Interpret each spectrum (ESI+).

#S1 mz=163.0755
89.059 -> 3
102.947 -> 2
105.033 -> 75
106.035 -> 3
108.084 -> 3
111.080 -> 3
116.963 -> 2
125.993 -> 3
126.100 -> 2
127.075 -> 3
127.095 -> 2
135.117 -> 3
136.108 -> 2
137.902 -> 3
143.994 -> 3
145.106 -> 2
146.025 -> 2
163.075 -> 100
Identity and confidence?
Ion C10H11O2+, likely [M+H]+ of C10H10O2; structure open. Estimated probability 0.79. Elutes at 4.0 min.
Chance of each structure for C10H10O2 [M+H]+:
1-(7-methoxycyclohepta-1,3,4,6-tetraen-1-yl)ethanone, COC1=CC=C=CC=C1C(C)=O: 17%
Benzoylacetone, CC(=O)CC(=O)c1ccccc1: 13%
Allyl benzoate, C=CCOC(=O)c1ccccc1: 13%
something else: 57%

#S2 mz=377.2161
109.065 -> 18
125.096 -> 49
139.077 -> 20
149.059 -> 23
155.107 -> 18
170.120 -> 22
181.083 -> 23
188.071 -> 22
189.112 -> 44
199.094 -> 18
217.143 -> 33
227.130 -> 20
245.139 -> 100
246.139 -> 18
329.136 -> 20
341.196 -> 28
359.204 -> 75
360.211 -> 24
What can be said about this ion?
Best ion formula, uncertain: C18H33O8+. A better scan would help confirm this. Elutes at 3.8 min.

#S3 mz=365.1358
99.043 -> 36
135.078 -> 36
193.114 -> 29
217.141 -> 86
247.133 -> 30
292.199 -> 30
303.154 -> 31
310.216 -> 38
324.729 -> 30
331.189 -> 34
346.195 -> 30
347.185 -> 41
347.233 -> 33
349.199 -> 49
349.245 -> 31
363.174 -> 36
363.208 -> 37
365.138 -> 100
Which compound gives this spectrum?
Best ion formula, uncertain: C20H22NaO5+. This ion alone may not settle the call. Much of the strong signal is not assigned to this ion. Elutes at 3.6 min.

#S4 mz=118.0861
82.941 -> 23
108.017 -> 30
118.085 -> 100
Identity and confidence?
Best ion formula, uncertain: C5H12NO2+. A better scan would help confirm this. Elutes at 3.9 min.

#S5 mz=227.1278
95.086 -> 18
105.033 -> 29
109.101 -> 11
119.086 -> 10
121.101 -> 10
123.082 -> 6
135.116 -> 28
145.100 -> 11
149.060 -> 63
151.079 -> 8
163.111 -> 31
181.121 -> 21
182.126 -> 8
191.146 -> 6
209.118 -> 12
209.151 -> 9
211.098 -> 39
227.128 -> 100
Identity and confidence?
Ion C12H19O4+, likely [M+H]+ of C12H18O4; structure open. Estimated probability 0.83. Elutes at 3.7 min.

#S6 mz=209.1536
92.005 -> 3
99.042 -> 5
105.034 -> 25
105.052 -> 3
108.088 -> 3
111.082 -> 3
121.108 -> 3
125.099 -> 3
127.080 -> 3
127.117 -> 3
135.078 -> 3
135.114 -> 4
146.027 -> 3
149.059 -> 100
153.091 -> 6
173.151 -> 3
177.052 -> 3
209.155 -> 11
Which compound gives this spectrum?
Fragments: 153.091 C9H13O2+, 105.034 C7H5O+. Best ion formula, uncertain: C13H21O2+. Much of the strong signal is not assigned to this ion. Elutes at 3.6 min.

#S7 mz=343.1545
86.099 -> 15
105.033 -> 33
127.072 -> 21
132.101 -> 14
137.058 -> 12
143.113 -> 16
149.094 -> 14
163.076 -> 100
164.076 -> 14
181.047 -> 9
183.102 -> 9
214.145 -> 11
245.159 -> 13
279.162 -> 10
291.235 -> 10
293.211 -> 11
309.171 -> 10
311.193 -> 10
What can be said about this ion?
Fragments: 183.102 C10H15O3+, 163.076 C10H11O2+, 105.033 C7H5O+. [M+H]+ of C20H22O5; a weak lead is Di(propylene glycol) dibenzoate, CC(COCC(C)OC(=O)c1ccccc1)OC(=O)c1ccccc1 or something close to it. Much of the strong signal is not assigned to this ion. Elutes at 3.5 min.

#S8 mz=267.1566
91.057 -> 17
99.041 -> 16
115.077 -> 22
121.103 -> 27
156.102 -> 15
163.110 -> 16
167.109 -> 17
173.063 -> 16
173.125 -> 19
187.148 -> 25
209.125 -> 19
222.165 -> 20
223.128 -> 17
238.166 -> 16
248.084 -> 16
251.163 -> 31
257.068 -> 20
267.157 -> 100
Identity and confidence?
Assigned ions: 163.110 C9H16NaO+, 99.041 C3H8NaO2+. Best ion formula, uncertain: C13H24NaO4+. Much of the strong signal is not assigned to this ion. Elutes at 3.9 min.

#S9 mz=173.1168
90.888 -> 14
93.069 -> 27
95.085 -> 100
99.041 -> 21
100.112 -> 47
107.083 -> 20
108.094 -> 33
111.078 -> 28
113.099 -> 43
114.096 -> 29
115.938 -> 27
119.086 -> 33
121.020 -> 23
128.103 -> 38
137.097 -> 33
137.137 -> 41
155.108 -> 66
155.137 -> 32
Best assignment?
Fragments: 137.097 C9H13O+, 119.086 C9H11+, 95.085 C7H11+. Best ion formula, uncertain: C9H17O3+. Elutes at 3.6 min.

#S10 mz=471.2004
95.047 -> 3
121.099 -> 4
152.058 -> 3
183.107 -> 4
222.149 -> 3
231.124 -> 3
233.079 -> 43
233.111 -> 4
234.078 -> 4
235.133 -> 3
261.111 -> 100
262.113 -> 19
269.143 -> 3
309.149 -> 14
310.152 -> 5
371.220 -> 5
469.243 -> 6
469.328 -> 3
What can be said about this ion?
Ion C24H32NaO8+, likely [M+Na]+ of C24H32O8; structure open. Estimated probability 0.76. Elutes at 4.1 min.

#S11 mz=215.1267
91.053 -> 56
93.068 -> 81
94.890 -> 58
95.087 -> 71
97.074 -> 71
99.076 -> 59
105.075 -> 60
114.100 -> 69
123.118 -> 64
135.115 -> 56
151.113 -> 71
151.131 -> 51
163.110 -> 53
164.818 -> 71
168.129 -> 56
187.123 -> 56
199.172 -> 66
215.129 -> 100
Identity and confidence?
The ion is C11H19O4+. A better scan would help confirm this. Much of the strong signal is not assigned to this ion. Elutes at 3.9 min.

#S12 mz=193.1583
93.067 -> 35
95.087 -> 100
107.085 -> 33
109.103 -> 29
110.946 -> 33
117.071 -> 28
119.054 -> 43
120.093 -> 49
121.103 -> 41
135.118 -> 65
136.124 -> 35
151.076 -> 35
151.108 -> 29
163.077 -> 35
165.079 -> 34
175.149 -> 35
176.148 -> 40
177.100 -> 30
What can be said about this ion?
Low-mass fragments fit 135.118 C10H15+, 107.085 C8H11+. Elutes at 3.9 min.

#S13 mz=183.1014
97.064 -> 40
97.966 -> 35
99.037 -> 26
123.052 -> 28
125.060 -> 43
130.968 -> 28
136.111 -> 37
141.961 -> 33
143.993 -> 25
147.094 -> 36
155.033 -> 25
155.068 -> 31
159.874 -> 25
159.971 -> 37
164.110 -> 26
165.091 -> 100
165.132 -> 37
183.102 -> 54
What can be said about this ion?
Best ion formula, uncertain: C10H15O3+. Much of the strong signal is not assigned to this ion. Elutes at 4.0 min.

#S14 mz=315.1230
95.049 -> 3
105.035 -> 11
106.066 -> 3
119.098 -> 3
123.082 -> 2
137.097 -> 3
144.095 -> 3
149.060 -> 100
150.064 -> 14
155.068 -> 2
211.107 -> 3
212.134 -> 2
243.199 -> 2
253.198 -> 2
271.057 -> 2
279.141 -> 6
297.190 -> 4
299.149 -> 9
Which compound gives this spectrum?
Ion C18H19O5+, likely [M+H]+ of C18H18O5; structure open. A better scan would help confirm this. Estimated probability 0.76. Elutes at 3.6 min.
Chance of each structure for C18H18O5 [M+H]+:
Diethylene glycol dibenzoate, O=C(OCCOCCOC(=O)c1ccccc1)c1ccccc1: 17%
something else: 83%

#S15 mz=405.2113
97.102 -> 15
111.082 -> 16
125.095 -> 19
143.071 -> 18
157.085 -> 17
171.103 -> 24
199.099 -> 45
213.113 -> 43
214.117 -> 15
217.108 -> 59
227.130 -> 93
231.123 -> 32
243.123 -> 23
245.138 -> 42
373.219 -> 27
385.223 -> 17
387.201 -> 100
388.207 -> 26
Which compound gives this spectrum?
Main product ions: 387.201 C19H31O8+, 217.108 C10H17O5+, 213.113 C11H17O4+. Best ion formula, uncertain: C19H33O9+. Elutes at 4.0 min.

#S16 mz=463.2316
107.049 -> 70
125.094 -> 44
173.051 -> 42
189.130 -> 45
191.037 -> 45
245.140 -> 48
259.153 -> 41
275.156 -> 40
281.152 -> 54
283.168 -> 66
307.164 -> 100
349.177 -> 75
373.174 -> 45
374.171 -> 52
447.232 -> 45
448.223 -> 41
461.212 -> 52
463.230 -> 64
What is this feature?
Best ion formula, uncertain: C25H35O8+. A better scan would help confirm this. Much of the strong signal is not assigned to this ion. Elutes at 3.7 min.

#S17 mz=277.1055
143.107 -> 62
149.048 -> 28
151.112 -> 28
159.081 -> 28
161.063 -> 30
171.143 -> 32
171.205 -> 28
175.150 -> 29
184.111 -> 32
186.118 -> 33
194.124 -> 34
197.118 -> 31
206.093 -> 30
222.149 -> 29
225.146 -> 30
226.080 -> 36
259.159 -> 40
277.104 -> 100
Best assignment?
Best ion formula, uncertain: C13H18NaO5+. Much of the strong signal is not assigned to this ion. Elutes at 3.6 min.

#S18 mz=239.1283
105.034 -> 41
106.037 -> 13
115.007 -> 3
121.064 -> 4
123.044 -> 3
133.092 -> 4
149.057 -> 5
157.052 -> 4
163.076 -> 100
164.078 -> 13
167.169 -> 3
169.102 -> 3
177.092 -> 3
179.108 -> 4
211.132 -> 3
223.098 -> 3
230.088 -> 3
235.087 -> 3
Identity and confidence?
Ion C13H19O4+, likely [M+H]+ of C13H18O4; structure open. Class: Benzene and substituted derivatives. A better scan would help confirm this. Estimated probability 0.93. Elutes at 4.0 min.
Chance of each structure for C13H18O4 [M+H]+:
1-(2-hydroxypropoxy)propan-2-yl benzoate, CC(O)COCC(C)OC(=O)c1ccccc1: 30%
3-(3-hydroxypropoxy)propyl benzoate, O=C(OCCCOCCCO)c1ccccc1: 11%
2-(2-hydroxypropoxy)propyl benzoate, CC(O)COC(C)COC(=O)c1ccccc1: 5%
1-(1-hydroxypropan-2-yloxy)propan-2-yl benzoate, CC(CO)OCC(C)OC(=O)c1ccccc1: 5%
2-(1-hydroxypropan-2-yloxy)propyl benzoate, CC(CO)OC(C)COC(=O)c1ccccc1: 3%
something else: 46%

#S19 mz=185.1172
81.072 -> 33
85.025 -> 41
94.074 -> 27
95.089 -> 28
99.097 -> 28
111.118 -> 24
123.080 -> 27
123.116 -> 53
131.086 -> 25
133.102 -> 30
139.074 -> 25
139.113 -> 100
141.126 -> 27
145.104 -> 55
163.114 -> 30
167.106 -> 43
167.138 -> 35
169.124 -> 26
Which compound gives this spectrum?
The ion is C10H17O3+. Much of the strong signal is not assigned to this ion. Elutes at 3.6 min.

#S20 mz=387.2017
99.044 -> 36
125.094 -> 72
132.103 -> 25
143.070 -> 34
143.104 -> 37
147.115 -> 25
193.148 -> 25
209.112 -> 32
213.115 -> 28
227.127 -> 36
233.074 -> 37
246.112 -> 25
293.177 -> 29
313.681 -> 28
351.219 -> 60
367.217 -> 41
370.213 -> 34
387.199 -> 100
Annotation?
The ion is C19H31O8+. This ion alone may not settle the call. Much of the strong signal is not assigned to this ion. Elutes at 4.0 min.

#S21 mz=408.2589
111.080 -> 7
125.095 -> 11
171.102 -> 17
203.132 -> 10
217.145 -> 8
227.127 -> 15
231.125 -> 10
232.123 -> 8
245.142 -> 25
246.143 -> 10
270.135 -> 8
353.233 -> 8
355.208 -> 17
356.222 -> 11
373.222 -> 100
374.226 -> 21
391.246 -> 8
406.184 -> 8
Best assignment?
Mass differences fit H2O + NH3 to 373.222. Low-mass fragments fit 171.102 C9H15O3+. Elutes at 4.0 min.

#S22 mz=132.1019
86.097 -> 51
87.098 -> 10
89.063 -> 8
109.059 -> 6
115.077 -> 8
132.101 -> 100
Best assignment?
Ion C6H14NO2+, likely [M+H]+ of C6H13NO2; structure open. Class: Carboxylic acids and derivatives. Estimated probability 0.88. Elutes at 3.5 min.
Chance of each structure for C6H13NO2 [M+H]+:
Leucine, CC(C)CC(N)C(=O)O: 26%
something else: 74%

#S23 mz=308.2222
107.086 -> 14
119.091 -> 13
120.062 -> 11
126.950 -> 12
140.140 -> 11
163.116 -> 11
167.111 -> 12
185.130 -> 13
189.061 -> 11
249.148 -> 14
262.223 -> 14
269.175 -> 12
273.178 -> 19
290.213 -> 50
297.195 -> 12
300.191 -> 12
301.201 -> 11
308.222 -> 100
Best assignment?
The ion is C18H30NO3+. Much of the strong signal is not assigned to this ion. Elutes at 3.9 min.

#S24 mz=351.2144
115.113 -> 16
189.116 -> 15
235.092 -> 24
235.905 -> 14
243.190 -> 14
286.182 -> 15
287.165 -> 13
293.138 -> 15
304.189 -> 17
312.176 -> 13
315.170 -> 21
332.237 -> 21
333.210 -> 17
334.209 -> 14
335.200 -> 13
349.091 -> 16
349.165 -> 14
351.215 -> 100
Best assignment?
Best ion formula, uncertain: C18H32NaO5+. This ion alone may not settle the call. Elutes at 3.5 min.

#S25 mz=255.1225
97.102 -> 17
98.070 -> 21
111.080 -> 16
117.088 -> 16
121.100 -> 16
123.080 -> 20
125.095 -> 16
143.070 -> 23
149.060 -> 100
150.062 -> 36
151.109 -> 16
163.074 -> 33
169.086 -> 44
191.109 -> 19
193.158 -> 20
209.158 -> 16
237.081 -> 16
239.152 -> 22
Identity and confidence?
Main product ions: 169.086 C9H13O3+, 149.060 C9H9O2+, 143.070 C7H11O3+, 123.080 C8H11O+. Best ion formula, uncertain: C13H19O5+. Elutes at 3.5 min.

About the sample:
Species: Homo sapiens
Instrument: maXis
Study design: Skin and surface swab metabolomics of surfers sampled, covering body sites and the surfboard. The design compares body site and surfboard across volunteers.
Preparation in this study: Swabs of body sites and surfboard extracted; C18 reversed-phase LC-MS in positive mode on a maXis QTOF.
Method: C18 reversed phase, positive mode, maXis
Material: skin swab: Mouth
Data set: Surferbiome Ireland
